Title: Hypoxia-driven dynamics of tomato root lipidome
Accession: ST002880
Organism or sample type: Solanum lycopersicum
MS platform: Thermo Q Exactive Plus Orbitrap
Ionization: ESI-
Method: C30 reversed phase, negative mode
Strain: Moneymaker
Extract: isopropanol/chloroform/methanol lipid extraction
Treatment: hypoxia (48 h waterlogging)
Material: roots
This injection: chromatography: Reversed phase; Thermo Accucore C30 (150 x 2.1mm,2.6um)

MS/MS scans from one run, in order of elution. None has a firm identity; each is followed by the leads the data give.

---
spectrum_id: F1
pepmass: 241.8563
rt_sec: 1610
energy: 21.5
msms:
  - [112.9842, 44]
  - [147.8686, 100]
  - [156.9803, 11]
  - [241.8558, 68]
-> Likely inorganic or metal-containing ion. A better scan would help confirm this. (p = 0.78)

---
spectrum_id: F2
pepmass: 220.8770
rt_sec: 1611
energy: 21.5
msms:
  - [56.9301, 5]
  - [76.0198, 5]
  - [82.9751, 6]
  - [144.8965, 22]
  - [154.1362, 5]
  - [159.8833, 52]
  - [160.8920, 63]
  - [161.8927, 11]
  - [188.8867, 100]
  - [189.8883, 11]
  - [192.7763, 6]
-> Likely inorganic or metal-containing ion. (p = 0.80)

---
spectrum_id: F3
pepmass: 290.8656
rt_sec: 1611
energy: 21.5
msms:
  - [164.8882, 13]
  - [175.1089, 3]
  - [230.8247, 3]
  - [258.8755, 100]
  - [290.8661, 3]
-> Likely inorganic or metal-containing ion. (p = 0.65)

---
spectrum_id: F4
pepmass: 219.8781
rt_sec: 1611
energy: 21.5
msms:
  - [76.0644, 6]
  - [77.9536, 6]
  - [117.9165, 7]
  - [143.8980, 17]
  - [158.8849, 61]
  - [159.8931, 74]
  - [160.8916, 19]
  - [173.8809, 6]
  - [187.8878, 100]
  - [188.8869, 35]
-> Likely inorganic or metal-containing ion. (p = 0.80)

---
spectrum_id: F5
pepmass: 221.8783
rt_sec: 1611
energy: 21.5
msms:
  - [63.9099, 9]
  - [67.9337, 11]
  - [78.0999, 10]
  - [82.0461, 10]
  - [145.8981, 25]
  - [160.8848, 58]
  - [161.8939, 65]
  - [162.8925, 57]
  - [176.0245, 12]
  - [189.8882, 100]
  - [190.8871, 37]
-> Likely inorganic or metal-containing ion. (p = 0.80)

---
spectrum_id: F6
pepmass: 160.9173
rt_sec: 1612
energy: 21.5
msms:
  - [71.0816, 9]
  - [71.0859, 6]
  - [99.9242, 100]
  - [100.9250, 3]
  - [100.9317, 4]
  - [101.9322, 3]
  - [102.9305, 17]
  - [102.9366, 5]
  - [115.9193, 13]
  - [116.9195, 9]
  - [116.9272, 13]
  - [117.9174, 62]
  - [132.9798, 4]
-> Likely inorganic or metal-containing ion. (p = 0.80) The spectrum may be mixed.

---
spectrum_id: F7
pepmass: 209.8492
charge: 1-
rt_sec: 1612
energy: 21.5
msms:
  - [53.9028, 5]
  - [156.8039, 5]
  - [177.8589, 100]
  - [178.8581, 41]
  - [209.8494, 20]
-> Likely inorganic or metal-containing ion. A better scan would help confirm this. (p = 0.78)

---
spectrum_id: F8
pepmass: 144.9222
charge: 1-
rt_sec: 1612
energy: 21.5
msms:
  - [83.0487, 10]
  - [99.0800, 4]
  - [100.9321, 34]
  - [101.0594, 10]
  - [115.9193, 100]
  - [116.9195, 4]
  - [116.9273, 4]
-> Likely inorganic or metal-containing ion. (p = 0.80)

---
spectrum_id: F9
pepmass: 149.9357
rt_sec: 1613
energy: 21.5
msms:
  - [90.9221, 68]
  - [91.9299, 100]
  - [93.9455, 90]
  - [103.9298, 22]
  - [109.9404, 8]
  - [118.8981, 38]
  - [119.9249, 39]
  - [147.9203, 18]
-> Likely inorganic or metal-containing ion. (p = 0.80)

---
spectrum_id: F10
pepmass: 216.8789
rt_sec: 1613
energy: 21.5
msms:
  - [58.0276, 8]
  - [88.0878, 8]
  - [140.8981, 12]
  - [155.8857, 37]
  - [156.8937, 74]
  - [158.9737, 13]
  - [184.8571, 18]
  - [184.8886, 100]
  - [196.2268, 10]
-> Likely inorganic or metal-containing ion. (p = 0.80)

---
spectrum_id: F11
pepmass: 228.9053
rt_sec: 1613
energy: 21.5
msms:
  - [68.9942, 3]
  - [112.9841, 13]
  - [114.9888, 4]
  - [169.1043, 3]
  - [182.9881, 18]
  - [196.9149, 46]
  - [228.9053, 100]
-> Likely inorganic or metal-containing ion. (p = 0.80)

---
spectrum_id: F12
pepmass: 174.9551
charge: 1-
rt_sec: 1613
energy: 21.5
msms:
  - [112.9840, 4]
  - [123.9030, 3]
  - [123.9138, 3]
  - [146.9600, 100, "C3ClN2O3-"]
  - [158.8892, 5]
  - [174.9551, 23, "precursor"]
-> Best ion formula, uncertain: C4ClN2O4-. (p = 0.50).
Possible structures for C4HClN2O4 [M-H]- (probability): 1-chloro-1,3-diazinane-2,4,5,6-tetrone, O=C1NC(=O)N(Cl)C(=O)C1=O 0.13 | O=C1NC(=O)C(=O)N(Cl)C1=O (in silico) 0.03 | other 0.84

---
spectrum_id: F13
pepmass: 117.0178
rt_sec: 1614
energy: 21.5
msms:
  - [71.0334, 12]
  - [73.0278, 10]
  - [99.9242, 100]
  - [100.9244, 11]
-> Likely inorganic or metal-containing ion. (p = 0.80) The spectrum may be mixed.

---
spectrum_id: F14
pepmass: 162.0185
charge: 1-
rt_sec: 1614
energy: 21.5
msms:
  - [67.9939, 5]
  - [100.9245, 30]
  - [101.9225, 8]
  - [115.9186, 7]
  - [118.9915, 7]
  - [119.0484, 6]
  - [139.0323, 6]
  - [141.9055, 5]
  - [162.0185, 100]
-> Likely inorganic or metal-containing ion. (p = 0.80)

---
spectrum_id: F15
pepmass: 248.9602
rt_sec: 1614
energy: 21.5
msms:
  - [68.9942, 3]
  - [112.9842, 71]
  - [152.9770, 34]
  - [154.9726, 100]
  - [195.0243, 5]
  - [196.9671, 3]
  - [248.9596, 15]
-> Likely inorganic or metal-containing ion. (p = 0.80)
